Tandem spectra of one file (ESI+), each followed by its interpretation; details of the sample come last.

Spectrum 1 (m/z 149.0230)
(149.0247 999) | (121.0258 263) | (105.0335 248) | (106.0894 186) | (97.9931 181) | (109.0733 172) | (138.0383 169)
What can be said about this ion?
Composition C8H5O3+; not identified further. A better scan would help confirm this. Observed at 6.5 min.

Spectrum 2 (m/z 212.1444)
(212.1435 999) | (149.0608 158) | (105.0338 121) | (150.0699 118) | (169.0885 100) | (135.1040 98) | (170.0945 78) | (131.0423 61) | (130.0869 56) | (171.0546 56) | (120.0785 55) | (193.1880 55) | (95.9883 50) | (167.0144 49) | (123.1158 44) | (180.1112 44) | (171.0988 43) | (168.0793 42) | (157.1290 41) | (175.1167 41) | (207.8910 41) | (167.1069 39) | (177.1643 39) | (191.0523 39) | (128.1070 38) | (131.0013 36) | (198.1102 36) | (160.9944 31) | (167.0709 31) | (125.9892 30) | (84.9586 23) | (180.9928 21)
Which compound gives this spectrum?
Tentative composition C15H18N+. Observed at 6.5 min.

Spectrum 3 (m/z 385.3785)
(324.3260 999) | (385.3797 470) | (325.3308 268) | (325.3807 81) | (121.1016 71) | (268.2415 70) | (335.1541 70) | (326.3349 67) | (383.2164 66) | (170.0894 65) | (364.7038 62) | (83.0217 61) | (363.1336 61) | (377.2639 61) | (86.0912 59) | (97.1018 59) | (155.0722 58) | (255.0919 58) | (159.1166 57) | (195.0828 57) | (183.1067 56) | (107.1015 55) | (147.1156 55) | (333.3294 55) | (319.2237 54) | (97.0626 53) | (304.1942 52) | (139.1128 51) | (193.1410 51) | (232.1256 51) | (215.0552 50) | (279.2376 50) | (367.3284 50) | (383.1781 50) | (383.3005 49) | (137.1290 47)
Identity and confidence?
Low-mass fragments fit 121.1016 C9H13+, 97.1018 C7H13+. Formula candidates: C23H49N2O2+ (score 0.16, explains 42%). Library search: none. Observed at 6.6 min.

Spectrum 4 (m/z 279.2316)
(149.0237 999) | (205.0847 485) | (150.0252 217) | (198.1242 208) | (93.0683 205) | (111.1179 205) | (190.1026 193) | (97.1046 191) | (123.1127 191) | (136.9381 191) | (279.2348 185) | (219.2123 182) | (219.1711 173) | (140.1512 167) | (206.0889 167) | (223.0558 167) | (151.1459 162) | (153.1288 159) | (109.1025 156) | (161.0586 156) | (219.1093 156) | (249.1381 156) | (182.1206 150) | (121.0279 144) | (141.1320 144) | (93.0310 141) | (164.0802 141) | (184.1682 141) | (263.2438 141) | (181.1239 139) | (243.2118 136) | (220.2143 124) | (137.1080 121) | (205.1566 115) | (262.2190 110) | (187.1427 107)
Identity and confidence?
Composition C18H31O2+; not identified further. A better scan would help confirm this. Much of the strong signal is not assigned to this ion. Observed at 6.6 min.

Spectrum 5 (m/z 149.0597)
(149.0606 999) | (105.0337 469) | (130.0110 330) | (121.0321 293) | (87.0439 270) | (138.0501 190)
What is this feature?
Likely formula C9H8O2 ([M+H]+, ion C9H9O2+). Observed at 6.6 min.

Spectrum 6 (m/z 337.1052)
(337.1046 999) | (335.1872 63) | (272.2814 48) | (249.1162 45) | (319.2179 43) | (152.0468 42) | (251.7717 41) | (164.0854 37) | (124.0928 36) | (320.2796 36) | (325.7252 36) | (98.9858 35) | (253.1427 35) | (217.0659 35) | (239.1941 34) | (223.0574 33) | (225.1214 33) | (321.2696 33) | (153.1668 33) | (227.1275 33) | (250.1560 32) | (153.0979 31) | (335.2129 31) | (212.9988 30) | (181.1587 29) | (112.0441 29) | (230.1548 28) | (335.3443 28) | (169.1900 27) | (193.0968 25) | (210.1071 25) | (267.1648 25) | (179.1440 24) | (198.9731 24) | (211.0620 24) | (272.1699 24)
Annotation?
Tentative composition C18H18NaO5+. This ion alone may not settle the call. Observed at 6.6 min.

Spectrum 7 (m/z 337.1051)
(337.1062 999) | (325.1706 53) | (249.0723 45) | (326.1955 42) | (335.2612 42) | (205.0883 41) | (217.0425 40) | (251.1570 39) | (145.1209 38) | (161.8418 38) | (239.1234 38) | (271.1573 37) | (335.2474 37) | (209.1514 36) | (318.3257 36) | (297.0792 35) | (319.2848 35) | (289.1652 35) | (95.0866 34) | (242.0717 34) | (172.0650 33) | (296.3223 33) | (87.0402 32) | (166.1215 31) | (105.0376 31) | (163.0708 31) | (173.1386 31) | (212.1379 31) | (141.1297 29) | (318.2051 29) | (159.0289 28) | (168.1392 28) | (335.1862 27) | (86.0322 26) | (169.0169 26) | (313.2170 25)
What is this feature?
Tentative composition C18H18NaO5+. This ion alone may not settle the call. Observed at 6.6 min.

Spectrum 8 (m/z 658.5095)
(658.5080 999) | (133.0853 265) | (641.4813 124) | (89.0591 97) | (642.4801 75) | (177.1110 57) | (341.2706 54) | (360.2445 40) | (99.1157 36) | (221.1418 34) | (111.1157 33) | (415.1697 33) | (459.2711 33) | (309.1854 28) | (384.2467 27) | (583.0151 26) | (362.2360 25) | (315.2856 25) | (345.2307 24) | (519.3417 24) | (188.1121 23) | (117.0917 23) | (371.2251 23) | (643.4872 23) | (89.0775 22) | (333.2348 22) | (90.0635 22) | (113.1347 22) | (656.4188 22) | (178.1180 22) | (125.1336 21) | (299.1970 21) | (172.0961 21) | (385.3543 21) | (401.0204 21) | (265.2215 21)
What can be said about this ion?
Tentative composition C33H72NO11+. Observed at 6.8 min.
Peak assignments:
  m/z 89.0591 C4H9O2+
  m/z 99.1157 C7H15+
  m/z 111.1157 C8H15+
  m/z 117.0917 C6H13O2+
  m/z 125.1336 C9H17+
  m/z 133.0853 C6H13O3+
  m/z 172.0961 C8H14NO3+
  m/z 177.1110 C8H17O4+
  m/z 309.1854 C21H25O2+
  m/z 341.2706 C20H37O4+
  m/z 371.2251 C16H35O9+
  m/z 641.4813 C33H69O11+ (loss of NH3)
  m/z 642.4801 C32H68NO11+ (loss of CH4)
  m/z 658.5080 C33H72NO11+ (precursor)

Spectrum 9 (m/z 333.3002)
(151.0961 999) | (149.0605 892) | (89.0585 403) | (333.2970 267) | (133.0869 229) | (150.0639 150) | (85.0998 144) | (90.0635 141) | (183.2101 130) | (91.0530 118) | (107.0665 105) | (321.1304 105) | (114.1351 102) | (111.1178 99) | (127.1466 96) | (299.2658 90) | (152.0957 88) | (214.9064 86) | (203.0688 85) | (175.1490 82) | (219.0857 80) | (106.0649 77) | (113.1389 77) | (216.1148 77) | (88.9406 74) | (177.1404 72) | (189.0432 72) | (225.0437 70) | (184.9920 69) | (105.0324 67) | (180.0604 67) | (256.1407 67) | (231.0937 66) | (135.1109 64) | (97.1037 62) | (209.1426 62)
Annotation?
Likely formula C19H40O4 ([M+H]+, ion C19H41O4+). Observed at 6.9 min.
Ranked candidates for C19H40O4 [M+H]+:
  2-[2-(2-tridecoxyethoxy)ethoxy]ethanol, CCCCCCCCCCCCCOCCOCCOCCO, p=0.38
  2-[2-[2-(2-pentyloctoxy)ethoxy]ethoxy]ethanol, CCCCCCC(CCCCC)COCCOCCOCCO, p=0.04
  2-[2-(2-tridecan-5-yloxyethoxy)ethoxy]ethanol, CCCCCCCCC(CCCC)OCCOCCOCCO, p=0.04
  1-[2-[2-(2-hexoxyethoxy)ethoxy]ethoxy]heptane, CCCCCCCOCCOCCOCCOCCCCCC, p=0.04
  2-[2-(2-tridecan-6-yloxyethoxy)ethoxy]ethanol, CCCCCCCC(CCCCC)OCCOCCOCCO, p=0.03
  none of these, p=0.47
Peak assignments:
  m/z 85.0998 C6H13+
  m/z 91.0530 C7H7+
  m/z 111.1178 C8H15+
  m/z 151.0961 C6H15O4+
  m/z 175.1490 C13H19+
  m/z 183.2101 C13H27+
  m/z 333.2970 C19H41O4+ (precursor)

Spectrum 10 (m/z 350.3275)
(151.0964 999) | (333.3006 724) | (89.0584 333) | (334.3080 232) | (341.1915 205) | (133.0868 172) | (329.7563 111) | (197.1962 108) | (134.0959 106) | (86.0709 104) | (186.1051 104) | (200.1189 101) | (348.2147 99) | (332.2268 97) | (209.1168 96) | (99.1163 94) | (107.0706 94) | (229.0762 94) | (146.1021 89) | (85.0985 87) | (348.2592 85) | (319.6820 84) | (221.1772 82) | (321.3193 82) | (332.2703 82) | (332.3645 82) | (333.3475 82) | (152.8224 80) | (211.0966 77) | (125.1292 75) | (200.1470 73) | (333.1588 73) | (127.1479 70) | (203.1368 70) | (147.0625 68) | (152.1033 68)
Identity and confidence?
Tentatively 2-[2-(2-tridecoxyethoxy)ethoxy]ethanol, CCCCCCCCCCCCCOCCOCCOCCO or a related isomer (C19H40O4, [M+NH4]+). Observed at 7.0 min.
Ranked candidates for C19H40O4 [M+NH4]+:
  2-[2-(2-tridecoxyethoxy)ethoxy]ethanol, CCCCCCCCCCCCCOCCOCCOCCO, p=0.69
  none of these, p=0.31
Peak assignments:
  m/z 99.1163 C7H15+
  m/z 107.0706 C4H11O3+
  m/z 127.1479 C9H19+
  m/z 151.0964 C6H15O4+
  m/z 333.3006 C19H41O4+ (loss of NH3)

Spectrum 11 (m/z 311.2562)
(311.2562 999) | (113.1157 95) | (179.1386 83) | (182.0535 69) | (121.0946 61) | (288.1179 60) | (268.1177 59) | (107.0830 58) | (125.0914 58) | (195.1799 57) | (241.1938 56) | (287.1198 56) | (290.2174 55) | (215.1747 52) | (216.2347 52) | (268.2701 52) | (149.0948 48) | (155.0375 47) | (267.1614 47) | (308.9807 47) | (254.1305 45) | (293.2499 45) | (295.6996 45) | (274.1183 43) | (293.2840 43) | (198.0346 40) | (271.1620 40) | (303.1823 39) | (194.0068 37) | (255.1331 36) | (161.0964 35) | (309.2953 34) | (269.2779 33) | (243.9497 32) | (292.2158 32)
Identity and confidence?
Tentative composition C17H36NaO3+. This ion alone may not settle the call. Observed at 7.0 min.

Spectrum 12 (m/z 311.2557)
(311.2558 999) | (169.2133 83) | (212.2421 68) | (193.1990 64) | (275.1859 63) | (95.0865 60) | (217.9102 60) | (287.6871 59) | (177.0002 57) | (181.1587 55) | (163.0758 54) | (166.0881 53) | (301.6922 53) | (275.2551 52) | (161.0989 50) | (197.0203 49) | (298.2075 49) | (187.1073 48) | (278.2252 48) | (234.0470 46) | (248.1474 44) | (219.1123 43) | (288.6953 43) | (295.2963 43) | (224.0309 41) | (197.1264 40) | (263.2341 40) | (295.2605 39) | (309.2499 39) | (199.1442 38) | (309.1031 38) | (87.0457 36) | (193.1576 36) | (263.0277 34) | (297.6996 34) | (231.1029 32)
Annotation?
Composition C17H36NaO3+; not identified further. This ion alone may not settle the call. Observed at 7.0 min.

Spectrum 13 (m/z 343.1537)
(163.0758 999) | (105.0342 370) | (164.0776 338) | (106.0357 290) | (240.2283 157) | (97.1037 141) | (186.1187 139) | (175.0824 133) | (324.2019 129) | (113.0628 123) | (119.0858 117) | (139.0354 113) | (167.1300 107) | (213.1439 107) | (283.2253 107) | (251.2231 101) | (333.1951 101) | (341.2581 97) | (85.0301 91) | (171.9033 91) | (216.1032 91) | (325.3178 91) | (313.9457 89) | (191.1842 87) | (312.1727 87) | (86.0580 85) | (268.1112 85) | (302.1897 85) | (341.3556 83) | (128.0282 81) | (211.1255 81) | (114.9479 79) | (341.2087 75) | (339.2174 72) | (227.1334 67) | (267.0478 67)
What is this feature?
[M+H]+ of C20H22O5; probably Di(propylene glycol) dibenzoate, CC(COCC(C)OC(=O)c1ccccc1)OC(=O)c1ccccc1 or a near isomer. Much of the strong signal is not assigned to this ion. Observed at 7.0 min.

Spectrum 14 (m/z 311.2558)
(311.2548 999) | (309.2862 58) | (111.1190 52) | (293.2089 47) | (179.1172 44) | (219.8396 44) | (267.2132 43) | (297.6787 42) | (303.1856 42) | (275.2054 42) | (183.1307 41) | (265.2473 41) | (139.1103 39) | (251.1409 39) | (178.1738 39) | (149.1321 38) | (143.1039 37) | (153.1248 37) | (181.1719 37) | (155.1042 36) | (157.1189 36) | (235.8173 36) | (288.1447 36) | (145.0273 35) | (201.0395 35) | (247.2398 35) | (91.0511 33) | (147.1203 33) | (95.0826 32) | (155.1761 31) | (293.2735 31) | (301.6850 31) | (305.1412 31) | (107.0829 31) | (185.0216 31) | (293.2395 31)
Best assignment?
Composition C17H36NaO3+; not identified further. This ion alone may not settle the call. Observed at 7.1 min.

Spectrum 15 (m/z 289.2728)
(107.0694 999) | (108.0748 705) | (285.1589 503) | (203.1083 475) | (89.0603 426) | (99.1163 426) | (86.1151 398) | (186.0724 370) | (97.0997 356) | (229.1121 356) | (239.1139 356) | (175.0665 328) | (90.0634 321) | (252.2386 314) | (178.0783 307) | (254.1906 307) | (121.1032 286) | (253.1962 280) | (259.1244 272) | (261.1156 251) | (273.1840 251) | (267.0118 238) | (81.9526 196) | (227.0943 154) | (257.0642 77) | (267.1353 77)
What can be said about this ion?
Tentative composition C17H37O3+. A better scan would help confirm this. Much of the strong signal is not assigned to this ion. Observed at 7.1 min.

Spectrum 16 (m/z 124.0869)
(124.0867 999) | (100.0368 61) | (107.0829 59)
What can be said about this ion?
Tentative composition C6H10N3+. A better scan would help confirm this. Observed at 7.1 min.

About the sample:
Sample origin: Homo sapiens
Instrument: maXis (Bruker Daltonics maXis series)
Preparation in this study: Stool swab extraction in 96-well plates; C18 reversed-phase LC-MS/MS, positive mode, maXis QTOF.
Sample: material: human stool
Data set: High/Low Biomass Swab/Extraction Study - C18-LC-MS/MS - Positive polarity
Keywords: HighBiomass, LowBiomass
